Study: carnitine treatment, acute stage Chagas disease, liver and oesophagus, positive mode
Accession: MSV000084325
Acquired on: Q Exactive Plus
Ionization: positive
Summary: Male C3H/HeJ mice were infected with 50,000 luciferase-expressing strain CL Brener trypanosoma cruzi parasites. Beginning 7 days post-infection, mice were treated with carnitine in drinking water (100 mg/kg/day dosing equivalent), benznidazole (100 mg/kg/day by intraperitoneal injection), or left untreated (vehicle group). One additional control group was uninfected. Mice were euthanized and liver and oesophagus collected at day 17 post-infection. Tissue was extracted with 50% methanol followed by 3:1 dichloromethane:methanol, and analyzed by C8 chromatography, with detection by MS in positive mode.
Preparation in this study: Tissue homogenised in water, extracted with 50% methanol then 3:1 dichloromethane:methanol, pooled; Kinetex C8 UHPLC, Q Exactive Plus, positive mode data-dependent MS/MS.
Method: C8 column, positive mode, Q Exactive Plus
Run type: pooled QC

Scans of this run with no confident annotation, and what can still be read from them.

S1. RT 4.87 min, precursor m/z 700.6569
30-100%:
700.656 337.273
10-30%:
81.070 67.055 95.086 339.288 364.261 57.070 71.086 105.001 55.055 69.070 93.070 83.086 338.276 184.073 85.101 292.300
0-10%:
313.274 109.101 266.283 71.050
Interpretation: A weak lead: Cer 44:1;O2, C44H87NO3, [M+Na]+.
Peaks: m/z 55.055 C4H7+ | m/z 57.070 C4H9+ | m/z 67.055 C5H7+ | m/z 69.070 C5H9+ | m/z 71.050 C4H7O+ | m/z 71.086 C5H11+ | m/z 81.070 C6H9+ | m/z 83.086 C6H11+ | m/z 85.101 C6H13+ | m/z 93.070 C7H9+ | m/z 95.086 C7H11+ | m/z 109.101 C8H13+ | m/z 292.300 C20H38N+ | m/z 313.274 C19H37O3+ | m/z 337.273 C19H38NaO3+ | m/z 339.288 C19H40NaO3+ | m/z 700.656 C44H87NNaO3+ (precursor)

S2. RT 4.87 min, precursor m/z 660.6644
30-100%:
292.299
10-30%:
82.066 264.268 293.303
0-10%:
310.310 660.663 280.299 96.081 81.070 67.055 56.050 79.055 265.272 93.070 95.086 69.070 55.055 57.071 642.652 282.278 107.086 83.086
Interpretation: Composition C44H86NO2+; not identified further.

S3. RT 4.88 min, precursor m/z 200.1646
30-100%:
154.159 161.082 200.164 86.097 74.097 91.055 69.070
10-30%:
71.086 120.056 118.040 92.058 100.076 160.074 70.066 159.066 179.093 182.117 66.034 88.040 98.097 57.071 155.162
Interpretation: C11H22NO2+; most likely C11H21NO2 as [M+H]+. No structure assigned.
Peaks: m/z 57.071 C4H9+ | m/z 66.034 C4H4N+ | m/z 69.070 C5H9+ | m/z 70.066 C4H8N+ | m/z 71.086 C5H11+ | m/z 74.097 C4H12N+ | m/z 86.097 C5H12N+ | m/z 88.040 C3H6NO2+ | m/z 91.055 C7H7+ | m/z 98.097 C6H12N+ | m/z 100.076 C5H10NO+ | m/z 154.159 C10H20N+ (loss of CH2O2) | m/z 200.164 C11H22NO2+ (precursor)

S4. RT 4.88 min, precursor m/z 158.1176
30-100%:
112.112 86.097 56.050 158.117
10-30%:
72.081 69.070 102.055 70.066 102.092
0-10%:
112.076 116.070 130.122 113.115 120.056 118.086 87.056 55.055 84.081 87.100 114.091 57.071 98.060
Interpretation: C8H16NO2+; most likely C8H15NO2 as [M+H]+. No structure assigned.
Candidates for C8H15NO2 [M+H]+, with the chance of each: 2-(ethenylamino)-4-methylpentanoic acid, C=CNC(CC(C)C)C(=O)O, p=0.13 | 2-methyl-4-(2-methylpropyl)-1,3-oxazolidin-5-one, CC(C)CC1NC(C)OC1=O, p=0.04 | something else, p=0.83
Peaks: m/z 55.055 C4H7+ | m/z 56.050 C3H6N+ | m/z 57.071 C4H9+ | m/z 69.070 C5H9+ (loss of C3H7NO2) | m/z 70.066 C4H8N+ (loss of C4H8O2) | m/z 72.081 C4H10N+ (loss of C4H6O2) | m/z 84.081 C5H10N+ (loss of C3H6O2) | m/z 86.097 C5H12N+ (loss of C3H4O2) | m/z 98.060 C5H8NO+ (loss of C3H8O) | m/z 102.055 C4H8NO2+ (loss of C4H8) | m/z 102.092 C5H12NO+ (loss of C3H4O) | m/z 112.076 C6H10NO+ (loss of C2H6O) | m/z 112.112 C7H14N+ (loss of CH2O2) | m/z 114.091 C6H12NO+ (loss of C2H4O) | m/z 116.070 C5H10NO2+ (loss of C3H6) | m/z 118.086 C5H12NO2+ (loss of C3H4) | m/z 130.122 C7H16NO+ (loss of CO) | m/z 158.117 C8H16NO2+ (precursor)

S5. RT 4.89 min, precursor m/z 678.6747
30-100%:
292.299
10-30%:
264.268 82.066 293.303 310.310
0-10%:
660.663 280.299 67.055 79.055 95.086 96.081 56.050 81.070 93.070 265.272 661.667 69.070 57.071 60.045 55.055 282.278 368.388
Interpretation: Composition C44H88NO3+; not identified further.

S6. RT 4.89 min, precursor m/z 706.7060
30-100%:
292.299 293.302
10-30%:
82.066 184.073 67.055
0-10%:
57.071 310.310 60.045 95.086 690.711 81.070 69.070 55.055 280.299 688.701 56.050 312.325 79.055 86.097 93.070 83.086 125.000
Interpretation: Composition C46H92NO3+; not identified further.

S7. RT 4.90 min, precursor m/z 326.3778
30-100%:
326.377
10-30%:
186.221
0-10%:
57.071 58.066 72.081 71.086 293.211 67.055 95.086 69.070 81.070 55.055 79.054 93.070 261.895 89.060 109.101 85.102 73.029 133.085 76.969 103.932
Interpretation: [M]+ of C22H48N; probably Didecyl-dimethylammonium, CCCCCCCCCC[N+](C)(C)CCCCCCCCCC or a near isomer. Likely class: Organonitrogen compounds.
Candidates for C22H48N [M]+, with the chance of each: Didecyl-dimethylammonium, CCCCCCCCCC[N+](C)(C)CCCCCCCCCC, p=0.87 | something else, p=0.13
Peaks: m/z 55.055 C4H7+ | m/z 57.071 C4H9+ | m/z 58.066 C3H8N+ | m/z 69.070 C5H9+ | m/z 71.086 C5H11+ | m/z 72.081 C4H10N+ | m/z 85.102 C6H13+ | m/z 186.221 C12H28N+ | m/z 326.377 C22H48N+ (precursor)

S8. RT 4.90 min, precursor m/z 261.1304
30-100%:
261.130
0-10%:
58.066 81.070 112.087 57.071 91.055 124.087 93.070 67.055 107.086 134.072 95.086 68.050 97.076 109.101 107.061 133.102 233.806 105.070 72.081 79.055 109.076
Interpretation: C10H22NaO6+; most likely C10H22O6 as [M+Na]+. No structure assigned. This ion alone may not settle the call.
Peaks: m/z 57.071 C4H9+ | m/z 67.055 C5H7+ | m/z 79.055 C6H7+ | m/z 81.070 C6H9+ | m/z 91.055 C7H7+ | m/z 93.070 C7H9+ | m/z 95.086 C7H11+ | m/z 105.070 C8H9+ | m/z 107.086 C8H11+ | m/z 109.101 C8H13+ | m/z 133.102 C10H13+ | m/z 261.130 C10H22NaO6+ (precursor)

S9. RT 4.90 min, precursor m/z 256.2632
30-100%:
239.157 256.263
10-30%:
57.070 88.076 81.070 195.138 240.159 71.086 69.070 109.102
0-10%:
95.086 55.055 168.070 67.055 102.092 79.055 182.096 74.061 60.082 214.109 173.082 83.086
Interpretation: Composition C16H34NO+; not identified further. A better scan would help confirm this.

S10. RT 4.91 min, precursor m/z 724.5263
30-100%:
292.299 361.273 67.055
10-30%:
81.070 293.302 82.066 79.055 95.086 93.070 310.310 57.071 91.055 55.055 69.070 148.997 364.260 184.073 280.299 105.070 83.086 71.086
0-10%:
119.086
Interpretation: Composition C41H75NO7P+; not identified further. Likely class: Glycerophospholipids.
Peaks: m/z 55.055 C4H7+ | m/z 57.071 C4H9+ | m/z 67.055 C5H7+ | m/z 69.070 C5H9+ | m/z 71.086 C5H11+ | m/z 79.055 C6H7+ | m/z 81.070 C6H9+ | m/z 82.066 C5H8N+ | m/z 83.086 C6H11+ | m/z 91.055 C7H7+ | m/z 93.070 C7H9+ | m/z 95.086 C7H11+ | m/z 105.070 C8H9+ | m/z 119.086 C9H11+ | m/z 184.073 C5H15NO4P+

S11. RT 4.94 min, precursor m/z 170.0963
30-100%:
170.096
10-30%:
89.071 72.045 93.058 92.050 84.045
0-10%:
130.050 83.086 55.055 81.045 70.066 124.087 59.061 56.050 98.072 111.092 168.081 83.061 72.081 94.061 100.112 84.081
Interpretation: Composition C12H12N+; not identified further.

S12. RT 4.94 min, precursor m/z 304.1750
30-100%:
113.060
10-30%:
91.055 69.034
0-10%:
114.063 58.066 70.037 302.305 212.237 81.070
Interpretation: Likely C=C(C)C(=O)OCCOCCOCCOC(=O)C(=C)C (C14H22O6, [M+NH4]+). Likely class: Carboxylic acids and derivatives.
Candidates for C14H22O6 [M+NH4]+, with the chance of each: C=C(C)C(=O)OCCOCCOCCOC(=O)C(=C)C, p=0.75 | something else, p=0.25
Peaks: m/z 69.034 C4H5O+ (*C(=O)C(=C)C) | m/z 91.055 C7H7+ | m/z 113.060 C6H9O2+ (*CCOC(=O)C(=C)C)

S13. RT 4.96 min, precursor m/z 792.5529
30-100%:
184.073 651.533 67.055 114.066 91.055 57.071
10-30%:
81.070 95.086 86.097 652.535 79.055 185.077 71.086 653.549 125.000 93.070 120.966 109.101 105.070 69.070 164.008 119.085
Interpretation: Tentative composition C45H79NO8P+. Likely class: Glycerophospholipids.
Peaks: m/z 57.071 C4H9+ | m/z 67.055 C5H7+ | m/z 69.070 C5H9+ | m/z 71.086 C5H11+ | m/z 79.055 C6H7+ | m/z 81.070 C6H9+ | m/z 86.097 C5H12N+ | m/z 91.055 C7H7+ | m/z 93.070 C7H9+ | m/z 95.086 C7H11+ | m/z 105.070 C8H9+ | m/z 109.101 C8H13+ | m/z 119.085 C9H11+ | m/z 125.000 C2H6O4P+ | m/z 184.073 C5H15NO4P+

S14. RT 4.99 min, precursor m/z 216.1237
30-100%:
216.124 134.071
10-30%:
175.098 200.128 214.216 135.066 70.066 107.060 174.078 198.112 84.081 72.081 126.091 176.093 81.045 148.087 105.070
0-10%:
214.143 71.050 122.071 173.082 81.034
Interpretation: Tentative composition C10H18NO4+.

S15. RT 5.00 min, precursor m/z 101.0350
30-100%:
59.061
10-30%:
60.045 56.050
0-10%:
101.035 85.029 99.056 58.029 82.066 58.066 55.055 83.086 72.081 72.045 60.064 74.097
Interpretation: C3H5N2O2+; most likely C3H4N2O2 as [M+H]+. No structure assigned. Much of the strong signal is not assigned to this ion.
